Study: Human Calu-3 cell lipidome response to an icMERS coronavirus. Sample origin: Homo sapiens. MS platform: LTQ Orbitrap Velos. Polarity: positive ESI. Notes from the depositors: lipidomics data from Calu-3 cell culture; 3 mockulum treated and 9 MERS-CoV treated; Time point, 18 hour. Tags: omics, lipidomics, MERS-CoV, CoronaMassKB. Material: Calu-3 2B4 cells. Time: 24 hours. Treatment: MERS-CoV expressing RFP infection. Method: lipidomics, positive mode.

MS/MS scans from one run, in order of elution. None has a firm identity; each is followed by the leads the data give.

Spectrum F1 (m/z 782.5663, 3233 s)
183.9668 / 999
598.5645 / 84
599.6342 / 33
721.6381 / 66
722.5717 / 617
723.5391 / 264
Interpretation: Best ion formula, uncertain: C44H81NO8P+. A better scan would help confirm this. Some main peaks are unassigned, so the spectrum may be mixed.

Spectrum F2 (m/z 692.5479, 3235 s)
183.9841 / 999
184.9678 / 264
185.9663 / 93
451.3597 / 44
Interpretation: Reads as inorganic or metal-containing ion.

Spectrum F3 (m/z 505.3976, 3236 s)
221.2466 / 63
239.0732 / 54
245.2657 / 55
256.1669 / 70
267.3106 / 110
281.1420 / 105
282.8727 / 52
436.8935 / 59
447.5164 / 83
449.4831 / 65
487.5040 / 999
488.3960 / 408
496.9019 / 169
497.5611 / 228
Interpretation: Best ion formula, uncertain: C30H53N2O4+. A better scan would help confirm this.

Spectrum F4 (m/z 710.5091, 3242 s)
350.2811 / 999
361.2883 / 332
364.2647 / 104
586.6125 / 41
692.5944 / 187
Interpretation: Tentatively the lipid PC 32:3 (C40H74NO8P, [M+H-H2O]+).
Annotated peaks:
  m/z 361.2883 C27H37+
  m/z 350.2811 C18H41NO3P+

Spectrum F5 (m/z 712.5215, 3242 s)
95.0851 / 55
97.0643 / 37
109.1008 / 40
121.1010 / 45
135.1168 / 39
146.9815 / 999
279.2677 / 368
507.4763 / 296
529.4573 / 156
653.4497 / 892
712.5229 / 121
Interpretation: Probably PC O-30:1, C38H76NO7P, as [M+Na]+.
Annotated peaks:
  m/z 712.5229 precursor
  m/z 653.4497 C35H67NaO7P+ loss of C3H9N
  m/z 529.4573 C33H62NaO3+
  m/z 507.4763 C33H63O3+
  m/z 279.2677 C19H35O+
  m/z 146.9815 C2H5NaO4P+
  m/z 121.1010 C9H13+
  m/z 109.1008 C8H13+
  m/z 95.0851 C7H11+

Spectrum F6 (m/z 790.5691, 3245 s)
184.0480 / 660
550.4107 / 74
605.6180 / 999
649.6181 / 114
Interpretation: Best ion formula, uncertain: C46H81NO7P+. A better scan would help confirm this.

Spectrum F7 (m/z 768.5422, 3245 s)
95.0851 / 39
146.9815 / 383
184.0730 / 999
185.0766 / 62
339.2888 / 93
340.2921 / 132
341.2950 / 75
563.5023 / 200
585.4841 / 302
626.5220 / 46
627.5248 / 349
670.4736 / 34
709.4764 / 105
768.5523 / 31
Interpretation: Best ion formula, uncertain: C43H77NO8P+. The selected precursor is its M+2 isotope peak.

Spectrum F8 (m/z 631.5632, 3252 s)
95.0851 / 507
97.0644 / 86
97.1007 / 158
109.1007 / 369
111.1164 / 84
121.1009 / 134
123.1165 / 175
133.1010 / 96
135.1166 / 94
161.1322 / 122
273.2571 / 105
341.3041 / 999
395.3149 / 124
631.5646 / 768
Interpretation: C41H75O4+; most likely C41H76O5 as [M+H-H2O]+. No structure assigned.
Annotated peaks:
  m/z 631.5646 precursor
  m/z 395.3149 C24H43O4+
  m/z 341.3041 C21H41O3+
  m/z 273.2571 C20H33+
  m/z 161.1322 C12H17+
  m/z 135.1166 C10H15+
  m/z 133.1010 C10H13+
  m/z 123.1165 C9H15+
  m/z 121.1009 C9H13+
  m/z 111.1164 C8H15+
  m/z 109.1007 C8H13+
  m/z 97.1007 C7H13+
  m/z 97.0644 C6H9O+
  m/z 95.0851 C7H11+

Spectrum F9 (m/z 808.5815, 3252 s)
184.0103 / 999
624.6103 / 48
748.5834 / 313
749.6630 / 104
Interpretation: Best ion formula, uncertain: C46H83NO8P+. A better scan would help confirm this.

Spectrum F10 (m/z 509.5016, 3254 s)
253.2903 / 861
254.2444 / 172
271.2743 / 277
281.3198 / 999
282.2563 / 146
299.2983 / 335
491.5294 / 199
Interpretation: Best ion formula, uncertain: C32H65N2O2+.

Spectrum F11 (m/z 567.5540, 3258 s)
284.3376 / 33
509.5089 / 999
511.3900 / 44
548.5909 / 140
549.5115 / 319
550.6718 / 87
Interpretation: Reads as inorganic or metal-containing ion. A better scan would help confirm this.

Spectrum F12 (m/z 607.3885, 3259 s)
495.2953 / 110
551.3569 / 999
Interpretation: Best ion formula, uncertain: C38H56O4P+. A better scan would help confirm this. Some main peaks are unassigned, so the spectrum may be mixed.

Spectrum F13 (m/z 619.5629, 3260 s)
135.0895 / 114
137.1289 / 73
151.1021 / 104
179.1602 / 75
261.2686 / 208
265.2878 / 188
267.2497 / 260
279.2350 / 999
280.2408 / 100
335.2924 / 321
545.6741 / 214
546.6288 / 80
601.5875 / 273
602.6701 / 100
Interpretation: Composition C40H75O4+; not identified further. A better scan would help confirm this.

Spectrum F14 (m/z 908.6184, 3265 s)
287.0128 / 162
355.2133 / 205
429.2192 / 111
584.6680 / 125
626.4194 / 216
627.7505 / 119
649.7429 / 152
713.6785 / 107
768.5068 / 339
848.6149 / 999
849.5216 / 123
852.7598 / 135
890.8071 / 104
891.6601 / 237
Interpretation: Best ion formula, uncertain: C47H91NO13P+. A better scan would help confirm this.

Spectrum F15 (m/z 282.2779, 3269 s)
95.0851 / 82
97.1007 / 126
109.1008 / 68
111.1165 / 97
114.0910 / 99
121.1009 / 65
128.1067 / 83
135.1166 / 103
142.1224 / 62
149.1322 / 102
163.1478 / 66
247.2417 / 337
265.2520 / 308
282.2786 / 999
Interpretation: Tentatively the lipid FA 18:1 amide (C18H35NO, [M+H]+).
Annotated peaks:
  m/z 282.2786 precursor
  m/z 265.2520 C18H33O+ loss of NH3
  m/z 247.2417 C18H31+ loss of H2O + NH3
  m/z 149.1322 C11H17+
  m/z 142.1224 C8H16NO+
  m/z 135.1166 C10H15+
  m/z 128.1067 C7H14NO+
  m/z 121.1009 C9H13+
  m/z 114.0910 C6H12NO+
  m/z 111.1165 C8H15+
  m/z 109.1008 C8H13+
  m/z 97.1007 C7H13+
  m/z 95.0851 C7H11+

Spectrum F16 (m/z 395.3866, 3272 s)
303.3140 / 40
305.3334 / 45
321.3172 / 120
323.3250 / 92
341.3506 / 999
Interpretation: Best ion formula, uncertain: C26H51O2+. A better scan would help confirm this.

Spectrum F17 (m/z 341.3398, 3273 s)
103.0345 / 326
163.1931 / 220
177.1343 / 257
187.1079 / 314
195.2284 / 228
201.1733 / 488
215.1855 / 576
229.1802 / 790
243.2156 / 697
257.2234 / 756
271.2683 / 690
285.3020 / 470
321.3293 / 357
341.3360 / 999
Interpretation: No formula scored well. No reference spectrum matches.

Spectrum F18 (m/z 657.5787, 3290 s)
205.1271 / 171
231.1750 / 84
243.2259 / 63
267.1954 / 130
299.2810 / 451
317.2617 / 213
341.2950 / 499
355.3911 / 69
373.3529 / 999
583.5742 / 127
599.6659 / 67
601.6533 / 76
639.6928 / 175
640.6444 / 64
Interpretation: Composition C43H77O4+; not identified further. A better scan would help confirm this.

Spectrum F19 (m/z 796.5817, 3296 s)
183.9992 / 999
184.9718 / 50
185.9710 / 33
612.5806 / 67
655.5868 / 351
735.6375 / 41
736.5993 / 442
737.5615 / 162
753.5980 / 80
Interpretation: Best ion formula, uncertain: C45H83NO8P+.
Annotated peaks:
  m/z 183.9992 C3H7NO6P+

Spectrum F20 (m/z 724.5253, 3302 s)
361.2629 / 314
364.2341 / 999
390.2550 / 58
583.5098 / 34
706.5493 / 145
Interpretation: Best ion formula, uncertain: C41H75NO7P+. A better scan would help confirm this.

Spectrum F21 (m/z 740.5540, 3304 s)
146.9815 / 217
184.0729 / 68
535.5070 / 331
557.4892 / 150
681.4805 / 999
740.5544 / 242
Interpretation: Tentatively the lipid PC O-32:1 (C40H80NO7P, [M+Na]+).
Annotated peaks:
  m/z 740.5544 precursor
  m/z 681.4805 C37H71NaO7P+ loss of C3H9N
  m/z 146.9815 C2H5NaO4P+

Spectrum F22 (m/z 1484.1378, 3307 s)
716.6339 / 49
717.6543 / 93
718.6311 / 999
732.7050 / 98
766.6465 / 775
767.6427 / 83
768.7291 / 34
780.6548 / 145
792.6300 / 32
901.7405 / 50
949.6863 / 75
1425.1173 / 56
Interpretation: Best ion formula, uncertain: C84H161N2O14P2+. Another ion of the same compound would help confirm this. Some main peaks are unassigned, so the spectrum may be mixed.

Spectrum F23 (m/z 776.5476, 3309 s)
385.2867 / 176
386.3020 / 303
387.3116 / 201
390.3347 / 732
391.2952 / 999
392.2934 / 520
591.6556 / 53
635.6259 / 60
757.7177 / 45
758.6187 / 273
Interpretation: Best ion formula, uncertain: C45H77NO7P+. The selected precursor is its M+2 isotope peak.

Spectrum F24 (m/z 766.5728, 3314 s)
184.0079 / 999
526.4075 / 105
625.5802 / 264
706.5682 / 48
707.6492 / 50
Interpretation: Best ion formula, uncertain: C44H81NO7P+.

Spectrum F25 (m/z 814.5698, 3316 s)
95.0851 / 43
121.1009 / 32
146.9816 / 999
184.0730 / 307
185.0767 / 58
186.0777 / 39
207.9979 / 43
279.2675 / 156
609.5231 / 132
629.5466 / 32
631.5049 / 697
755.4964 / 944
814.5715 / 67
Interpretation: Probably PC O-38:6, C46H82NO7P, as [M+Na]+.
Annotated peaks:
  m/z 814.5715 precursor
  m/z 755.4964 C43H73NaO7P+ loss of C3H9N
  m/z 279.2675 C19H35O+
  m/z 207.9979 C3H8NNaO6P+
  m/z 146.9816 C2H5NaO4P+
  m/z 95.0851 C7H11+

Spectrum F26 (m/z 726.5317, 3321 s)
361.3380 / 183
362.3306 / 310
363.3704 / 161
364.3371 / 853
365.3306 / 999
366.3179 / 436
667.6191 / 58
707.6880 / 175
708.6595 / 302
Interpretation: Best ion formula, uncertain: C41H75NO7P+. The selected precursor is its M+2 isotope peak.

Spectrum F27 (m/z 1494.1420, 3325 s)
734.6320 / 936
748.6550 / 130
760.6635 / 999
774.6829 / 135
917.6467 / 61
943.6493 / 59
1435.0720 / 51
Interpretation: Best ion formula, uncertain: C80H164N2NaO16P2+. Another ion of the same compound would help confirm this. Some main peaks are unassigned, so the spectrum may be mixed.

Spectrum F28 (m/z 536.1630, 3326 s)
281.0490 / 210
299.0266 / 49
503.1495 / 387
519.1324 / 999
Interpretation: Reads as siloxane background ion. A better scan would help confirm this.

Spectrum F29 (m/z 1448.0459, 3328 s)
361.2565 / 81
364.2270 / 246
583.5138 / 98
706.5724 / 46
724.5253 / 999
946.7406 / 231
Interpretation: Best ion formula, uncertain: C82H149N2O14P2+. Another ion of the same compound would help confirm this. Some main peaks are unassigned, so the spectrum may be mixed.
